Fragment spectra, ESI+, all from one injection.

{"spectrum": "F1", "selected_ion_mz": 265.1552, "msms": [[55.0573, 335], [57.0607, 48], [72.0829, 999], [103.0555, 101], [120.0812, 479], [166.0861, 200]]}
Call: Best ion formula, uncertain: C14H21N2O3+. The call may need more than this one scan. Much of the strong signal is not assigned to this ion. Retention time: 5.2 min.

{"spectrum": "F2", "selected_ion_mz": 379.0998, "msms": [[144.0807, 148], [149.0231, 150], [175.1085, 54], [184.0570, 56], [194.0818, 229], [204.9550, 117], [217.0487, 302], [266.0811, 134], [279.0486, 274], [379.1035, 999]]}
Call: Mass differences fit C6H10O5 to 217.0487. Best ion formula, uncertain: C16H20NaO9+. This ion alone may not settle the call. Confidence 0.80. Retention time: 5.4 min.

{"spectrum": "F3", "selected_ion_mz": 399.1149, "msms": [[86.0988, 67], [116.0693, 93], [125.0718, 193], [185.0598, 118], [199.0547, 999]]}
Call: Small ions: 125.0718 C6H9N2O+. Tentative formulas, best first: C16H23N4O4S2+ (score 0.14, explains 86%). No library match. Retention time: 5.4 min.

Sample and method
Source given for the study: vinegar
MS platform: Agilent 5977B,  TripleTOF5600
Material: commercial vinegar
Dataset: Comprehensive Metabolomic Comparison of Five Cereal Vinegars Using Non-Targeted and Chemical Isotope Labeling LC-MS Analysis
Keywords: GC-MS, LC-MS
Accession: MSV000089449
